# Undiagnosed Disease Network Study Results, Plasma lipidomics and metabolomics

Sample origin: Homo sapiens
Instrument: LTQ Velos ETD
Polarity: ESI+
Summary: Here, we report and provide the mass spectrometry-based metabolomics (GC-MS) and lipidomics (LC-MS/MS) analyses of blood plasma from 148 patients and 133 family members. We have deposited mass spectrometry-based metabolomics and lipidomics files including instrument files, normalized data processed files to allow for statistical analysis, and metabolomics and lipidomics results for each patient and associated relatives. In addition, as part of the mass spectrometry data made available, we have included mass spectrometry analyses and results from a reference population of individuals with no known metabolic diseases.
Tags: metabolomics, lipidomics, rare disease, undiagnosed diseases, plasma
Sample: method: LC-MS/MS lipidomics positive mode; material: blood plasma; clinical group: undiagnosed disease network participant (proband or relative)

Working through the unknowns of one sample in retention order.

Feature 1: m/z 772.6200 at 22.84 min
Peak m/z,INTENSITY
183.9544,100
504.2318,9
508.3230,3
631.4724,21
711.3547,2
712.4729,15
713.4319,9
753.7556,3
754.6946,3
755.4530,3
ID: Tentative composition C44H87NO7P+. A better scan would help confirm this.

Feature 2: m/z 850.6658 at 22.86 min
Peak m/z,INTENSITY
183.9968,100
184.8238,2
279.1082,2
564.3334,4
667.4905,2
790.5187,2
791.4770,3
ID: Tentative composition C50H93NO7P+. A better scan would help confirm this. Much of the strong signal is not assigned to this ion.

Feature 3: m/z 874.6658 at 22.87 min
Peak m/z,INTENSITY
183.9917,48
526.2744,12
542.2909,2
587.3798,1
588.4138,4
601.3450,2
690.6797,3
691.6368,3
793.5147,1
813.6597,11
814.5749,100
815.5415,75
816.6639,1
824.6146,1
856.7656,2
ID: Tentative composition C52H93NO7P+. A better scan would help confirm this. Much of the strong signal is not assigned to this ion.

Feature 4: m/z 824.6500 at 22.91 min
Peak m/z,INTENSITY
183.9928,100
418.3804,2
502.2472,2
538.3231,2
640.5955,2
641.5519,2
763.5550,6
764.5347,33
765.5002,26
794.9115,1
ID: Tentative composition C48H91NO7P+. A better scan would help confirm this.

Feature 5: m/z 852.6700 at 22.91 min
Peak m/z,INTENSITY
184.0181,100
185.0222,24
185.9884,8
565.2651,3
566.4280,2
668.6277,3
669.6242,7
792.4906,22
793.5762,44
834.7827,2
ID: Tentative composition C50H93NO7P+. The selected precursor is its M+2 isotope peak.

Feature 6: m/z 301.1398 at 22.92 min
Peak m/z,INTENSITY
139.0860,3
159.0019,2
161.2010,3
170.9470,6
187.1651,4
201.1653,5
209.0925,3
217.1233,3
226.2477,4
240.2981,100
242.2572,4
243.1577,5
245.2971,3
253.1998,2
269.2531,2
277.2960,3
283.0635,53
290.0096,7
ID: Tentative composition C16H22NaO4+. A better scan would help confirm this.

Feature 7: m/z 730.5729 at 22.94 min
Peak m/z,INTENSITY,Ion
294.3228,1,
339.2913,23,C24H37N+•
392.3034,100,
712.5250,12,
ID: Tentative composition C41H81NO7P+. Class: Glycerophospholipids.

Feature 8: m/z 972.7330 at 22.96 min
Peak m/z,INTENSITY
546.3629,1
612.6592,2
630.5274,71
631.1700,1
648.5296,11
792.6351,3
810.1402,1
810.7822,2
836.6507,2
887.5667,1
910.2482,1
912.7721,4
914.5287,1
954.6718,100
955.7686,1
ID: Tentative composition C54H102NO13+. A better scan would help confirm this. Much of the strong signal is not assigned to this ion.

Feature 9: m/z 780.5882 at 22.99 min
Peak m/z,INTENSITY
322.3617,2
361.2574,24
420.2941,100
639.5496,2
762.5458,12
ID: Tentative composition C45H83NO7P+.

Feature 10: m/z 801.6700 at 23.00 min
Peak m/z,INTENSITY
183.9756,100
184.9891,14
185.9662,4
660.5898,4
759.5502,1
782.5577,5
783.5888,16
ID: Tentative composition C46H92N2O6P+. The selected precursor is its M+2 isotope peak.

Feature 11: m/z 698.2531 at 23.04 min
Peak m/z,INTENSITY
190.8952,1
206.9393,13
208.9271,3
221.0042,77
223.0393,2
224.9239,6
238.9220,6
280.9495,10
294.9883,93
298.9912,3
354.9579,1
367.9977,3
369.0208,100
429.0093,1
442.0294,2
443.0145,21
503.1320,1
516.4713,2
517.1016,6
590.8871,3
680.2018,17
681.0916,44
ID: Reads as siloxane background ion. A better scan would help confirm this.

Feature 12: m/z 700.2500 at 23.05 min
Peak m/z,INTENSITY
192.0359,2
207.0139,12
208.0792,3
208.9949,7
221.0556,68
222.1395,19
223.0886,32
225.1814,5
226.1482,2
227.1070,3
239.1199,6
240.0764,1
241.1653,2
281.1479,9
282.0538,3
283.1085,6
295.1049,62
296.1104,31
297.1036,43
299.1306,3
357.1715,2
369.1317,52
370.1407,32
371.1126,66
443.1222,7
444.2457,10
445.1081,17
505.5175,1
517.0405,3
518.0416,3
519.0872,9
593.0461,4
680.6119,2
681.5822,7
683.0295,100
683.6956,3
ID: Reads as siloxane background ion. A better scan would help confirm this.

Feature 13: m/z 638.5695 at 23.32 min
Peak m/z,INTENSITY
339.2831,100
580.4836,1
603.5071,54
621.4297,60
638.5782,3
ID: Tentative composition C39H76NO5+. Much of the strong signal is not assigned to this ion.

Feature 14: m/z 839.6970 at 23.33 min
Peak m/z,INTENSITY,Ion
184.0186,100,
656.6395,1,
715.5766,4,C40H80N2O6P+
762.4825,2,
778.6420,2,
779.5664,10,
780.5542,21,
792.5934,1,
809.8460,1,
821.6180,31,
ID: Ion C49H96N2O6P+, likely [M+H]+ of C49H95N2O6P; structure open. Class: Sphingolipids. A better scan would help confirm this.

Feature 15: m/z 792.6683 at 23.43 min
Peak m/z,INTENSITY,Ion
252.2684,12,C17H34N+
264.2683,100,C18H34N+
265.2719,2,
266.2840,1,
282.2790,12,C18H36NO+
600.6081,2,
612.6075,3,
614.6231,5,C42H80NO+
630.6180,3,
792.6689,1,precursor
ID: Likely the lipid HexCer 42:2;O2 (C48H91NO8, [M+H-H2O]+).

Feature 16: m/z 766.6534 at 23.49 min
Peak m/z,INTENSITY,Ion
236.1725,2,
264.1947,67,C16H26NO2+
282.2023,2,
340.3492,3,
444.2335,2,
574.5096,4,
586.4897,100,
588.5192,16,C34H70NO6+
604.5270,30,C38H70NO4+
ID: The ion is C46H88NO7+. A better scan would help confirm this.
